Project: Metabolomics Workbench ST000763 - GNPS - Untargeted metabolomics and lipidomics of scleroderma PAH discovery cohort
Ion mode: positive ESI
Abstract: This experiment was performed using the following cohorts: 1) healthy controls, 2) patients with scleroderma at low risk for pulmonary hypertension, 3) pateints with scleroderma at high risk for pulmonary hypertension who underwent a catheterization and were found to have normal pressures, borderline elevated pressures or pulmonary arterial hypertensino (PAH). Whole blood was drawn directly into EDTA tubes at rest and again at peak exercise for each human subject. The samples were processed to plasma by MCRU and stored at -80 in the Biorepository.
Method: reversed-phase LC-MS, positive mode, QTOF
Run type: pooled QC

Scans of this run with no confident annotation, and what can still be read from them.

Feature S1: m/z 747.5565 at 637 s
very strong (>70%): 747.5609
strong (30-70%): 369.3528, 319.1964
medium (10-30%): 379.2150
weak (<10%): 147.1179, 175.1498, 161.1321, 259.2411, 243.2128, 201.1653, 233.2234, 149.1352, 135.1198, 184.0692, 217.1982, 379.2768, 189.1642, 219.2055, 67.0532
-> By mass alone: 161.1321 C12H17+, 147.1179 C11H15+.

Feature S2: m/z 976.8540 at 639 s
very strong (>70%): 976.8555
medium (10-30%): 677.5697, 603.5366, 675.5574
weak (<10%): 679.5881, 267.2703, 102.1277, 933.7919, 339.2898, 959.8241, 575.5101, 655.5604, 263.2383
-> Ion formula probably C60H114NO8+.
Peaks: 267.2703 = C18H35O+ | 339.2898 = C21H39O3+ | 603.5366 = C39H71O4+ | 675.5574 = C42H75O6+ | 677.5697 = C42H77O6+ | 679.5881 = C42H79O6+ | 976.8555 = precursor

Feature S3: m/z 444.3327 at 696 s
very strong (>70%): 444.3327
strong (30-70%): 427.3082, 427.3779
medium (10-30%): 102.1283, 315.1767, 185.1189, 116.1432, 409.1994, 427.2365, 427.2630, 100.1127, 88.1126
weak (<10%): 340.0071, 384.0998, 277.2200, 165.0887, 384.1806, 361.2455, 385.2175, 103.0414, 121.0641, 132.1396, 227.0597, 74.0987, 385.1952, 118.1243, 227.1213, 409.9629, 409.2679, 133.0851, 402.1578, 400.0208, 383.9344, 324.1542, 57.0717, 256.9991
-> Ion formula probably C24H46NO6+. This spectrum alone may not be enough to confirm it.

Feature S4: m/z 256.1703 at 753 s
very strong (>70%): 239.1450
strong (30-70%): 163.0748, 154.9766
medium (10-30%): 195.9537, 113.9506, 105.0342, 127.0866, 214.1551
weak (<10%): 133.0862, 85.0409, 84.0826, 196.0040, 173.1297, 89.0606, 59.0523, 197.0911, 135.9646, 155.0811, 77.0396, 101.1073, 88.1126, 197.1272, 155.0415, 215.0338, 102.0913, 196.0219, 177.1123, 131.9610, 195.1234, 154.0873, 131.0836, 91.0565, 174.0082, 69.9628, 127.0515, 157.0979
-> Precursor loses NH3 to 239.1450.

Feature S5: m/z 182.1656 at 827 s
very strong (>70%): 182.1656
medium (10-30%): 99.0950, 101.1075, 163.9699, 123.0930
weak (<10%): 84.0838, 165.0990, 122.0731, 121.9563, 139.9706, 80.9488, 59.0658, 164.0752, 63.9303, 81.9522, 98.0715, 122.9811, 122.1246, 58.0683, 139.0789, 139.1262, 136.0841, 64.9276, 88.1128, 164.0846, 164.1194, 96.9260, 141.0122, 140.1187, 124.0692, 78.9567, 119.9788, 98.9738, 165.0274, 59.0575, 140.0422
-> Ion formula probably C10H20N3+. This scan alone may not settle the call.

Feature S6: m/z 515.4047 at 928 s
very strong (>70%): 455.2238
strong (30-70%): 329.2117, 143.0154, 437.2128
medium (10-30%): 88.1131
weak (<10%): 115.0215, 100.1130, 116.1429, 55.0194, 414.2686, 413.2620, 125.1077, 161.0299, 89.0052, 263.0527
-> By mass alone: 100.1130 C6H14N+, 88.1131 C5H14N+.

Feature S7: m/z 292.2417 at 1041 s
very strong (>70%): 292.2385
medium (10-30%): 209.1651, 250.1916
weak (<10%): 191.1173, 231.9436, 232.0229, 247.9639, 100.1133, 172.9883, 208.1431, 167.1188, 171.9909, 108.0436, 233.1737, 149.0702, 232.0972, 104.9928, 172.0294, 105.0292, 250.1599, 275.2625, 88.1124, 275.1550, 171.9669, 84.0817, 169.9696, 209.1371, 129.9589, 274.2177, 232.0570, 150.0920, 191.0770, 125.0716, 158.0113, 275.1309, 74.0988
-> By mass alone: 100.1133 C6H14N+, 88.1124 C5H14N+, 84.0817 C5H10N+. Often a marker: 84.0817 (lysine or pipecolate immonium); isomers are possible.

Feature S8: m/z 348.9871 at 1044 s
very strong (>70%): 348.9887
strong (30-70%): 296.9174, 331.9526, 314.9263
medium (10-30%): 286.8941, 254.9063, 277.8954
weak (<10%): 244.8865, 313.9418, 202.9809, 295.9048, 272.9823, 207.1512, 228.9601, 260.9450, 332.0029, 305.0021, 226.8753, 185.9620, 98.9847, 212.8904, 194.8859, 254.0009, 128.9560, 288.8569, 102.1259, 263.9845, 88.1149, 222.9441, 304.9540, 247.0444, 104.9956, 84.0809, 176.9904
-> Likely inorganic or metal-containing ion.

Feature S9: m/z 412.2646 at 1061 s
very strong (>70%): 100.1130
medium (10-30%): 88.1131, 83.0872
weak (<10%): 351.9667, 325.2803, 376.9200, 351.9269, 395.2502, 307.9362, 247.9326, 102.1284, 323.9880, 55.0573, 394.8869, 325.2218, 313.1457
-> Tentative formulas, best first: C29H34NO+, score 0.53. Top candidate: [M+H]+ of C29H33NO. Assuming C29H34NO+: assigned ions: 100.1130 C6H14N+, 88.1131 C5H14N+.
